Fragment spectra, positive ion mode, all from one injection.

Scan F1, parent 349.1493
172.084 135
177.053 49 C10H9O3+
209.099 51
215.090 999
216.092 81
227.095 40
245.083 52
331.142 57
349.146 430 C16H21N4O5+ (precursor)
Which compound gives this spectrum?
Ion formula probably C16H21N4O5+. Elutes at 181 s.

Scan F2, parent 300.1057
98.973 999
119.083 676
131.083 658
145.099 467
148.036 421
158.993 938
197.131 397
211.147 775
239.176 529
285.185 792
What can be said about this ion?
Unknown. Elutes at 192 s.

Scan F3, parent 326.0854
120.042 600 C7H6NO+
129.015 162
144.043 123 C9H6NO+
146.022 434
148.038 954 C8H6NO2+
162.053 846 C9H8NO2+
188.032 999 C10H6NO3+
230.043 665 C12H8NO4+ (loss of C2H8O4)
240.027 584
248.053 138 C12H10NO5+ (loss of C2H6O3)
Best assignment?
C14H16NO8+; most likely C14H15NO8 as [M+H]+. No structure assigned. Elutes at 200 s.
Candidates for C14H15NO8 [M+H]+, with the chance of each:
  Pancratistatin, O=C1NC2C(O)C(O)C(O)C(O)C2c2cc3c(c(O)c21)OCO3 (47%)
  something else (53%)

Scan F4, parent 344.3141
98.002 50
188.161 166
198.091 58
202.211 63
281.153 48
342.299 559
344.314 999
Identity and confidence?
C20H42NO3+; most likely C20H41NO3 as [M+H]+. No structure assigned. Elutes at 238 s.

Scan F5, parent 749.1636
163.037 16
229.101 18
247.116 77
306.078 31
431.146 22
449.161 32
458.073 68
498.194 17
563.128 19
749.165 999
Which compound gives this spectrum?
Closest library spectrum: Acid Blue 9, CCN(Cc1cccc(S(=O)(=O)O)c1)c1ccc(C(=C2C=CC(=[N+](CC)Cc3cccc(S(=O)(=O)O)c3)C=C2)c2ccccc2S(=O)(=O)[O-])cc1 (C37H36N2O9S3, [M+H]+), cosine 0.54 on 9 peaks; too weak to name it. Elutes at 243 s.

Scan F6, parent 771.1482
288.068 33
400.097 45
431.139 32
480.054 39
601.141 94
691.196 35 C37H36N2NaO8S+ (loss of OS2)
692.185 35 C37H35NNaO9S+ (loss of HNS2)
751.165 46
752.172 33
771.146 999 C37H36N2NaO9S3+ (precursor)
Which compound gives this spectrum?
Tentatively Acid Blue 9, CCN(Cc1cccc(S(=O)(=O)O)c1)c1ccc(C(=C2C=CC(=[N+](CC)Cc3cccc(S(=O)(=O)[O-])c3)C=C2)c2ccccc2S(=O)(=O)O)cc1 (C37H36N2O9S3, [M+Na]+). Another ion of the same compound would help confirm this. Elutes at 249 s.

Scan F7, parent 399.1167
98.004 196
130.064 207 C9H8N+
138.036 228
146.057 496 C9H8NO+
148.039 451 C8H6NO2+
158.058 303 C10H8NO+
174.052 154 C10H8NO2+
176.069 581 C10H10NO2+
248.053 999 C12H10NO5+
250.069 430 C12H12NO5+
Best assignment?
Ion formula probably C20H19N2O7+. Elutes at 262 s.

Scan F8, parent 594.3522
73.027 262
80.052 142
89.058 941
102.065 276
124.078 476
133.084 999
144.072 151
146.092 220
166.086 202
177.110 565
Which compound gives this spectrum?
Small ions: 89.058 C4H9O2+, 73.027 C3H5O2+. Often a marker: 89.058 (polyethylene glycol unit); isomers are possible. Elutes at 299 s.

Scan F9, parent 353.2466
133.099 595 C10H13+
145.098 782
147.115 999 C11H15+
157.100 664 C12H13+
159.114 973
173.130 755 C13H17+
199.146 601 C15H19+
213.162 942 C16H21+
245.152 810 C16H21O2+
261.183 599 C17H25O2+ (loss of C7H8)
What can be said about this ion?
Ion formula probably C24H33O2+. Another ion of the same compound would help confirm this. Elutes at 307 s.

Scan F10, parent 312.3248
109.102 35
141.070 35
169.060 51
172.167 240 C10H22NO+
173.172 38
186.221 193 C12H28N+
288.060 49
312.323 999 C20H42NO+ (precursor)
Best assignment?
Ion formula probably C20H42NO+. Elutes at 326 s.
Candidates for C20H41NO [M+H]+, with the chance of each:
  N-decyldecanamide, CCCCCCCCCCNC(=O)CCCCCCCCC (22%)
  something else (78%)

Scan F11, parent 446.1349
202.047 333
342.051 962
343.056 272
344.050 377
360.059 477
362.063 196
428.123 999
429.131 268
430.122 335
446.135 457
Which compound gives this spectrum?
Mass differences fit H2O to 428.123. Elutes at 332 s.

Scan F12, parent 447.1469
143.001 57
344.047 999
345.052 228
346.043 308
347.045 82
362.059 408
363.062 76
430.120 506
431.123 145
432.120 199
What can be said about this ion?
Candidate ion formulas, none certain: C24H23N4O3S+ (87% of fragment height). Elutes at 339 s.

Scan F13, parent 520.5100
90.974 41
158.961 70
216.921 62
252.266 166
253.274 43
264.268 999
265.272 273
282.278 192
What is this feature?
Ion formula probably C34H66NO2+. Another ion of the same compound would help confirm this. Elutes at 634 s.

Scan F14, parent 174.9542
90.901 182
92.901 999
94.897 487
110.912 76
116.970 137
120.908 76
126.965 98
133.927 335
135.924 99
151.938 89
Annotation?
Reads as inorganic or metal-containing ion. Elutes at 733 s.

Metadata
Organism: Homo sapiens
Acquired on: maXis
Preparation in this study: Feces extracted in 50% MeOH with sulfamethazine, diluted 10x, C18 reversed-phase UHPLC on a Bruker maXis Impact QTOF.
Run details: material: feces; method: C18 RP-UHPLC, Bruker maXis Impact; extract: 50% methanol; treatment: no buffer; clinical group: HIV infection with opioid and methamphetamine addiction
Project: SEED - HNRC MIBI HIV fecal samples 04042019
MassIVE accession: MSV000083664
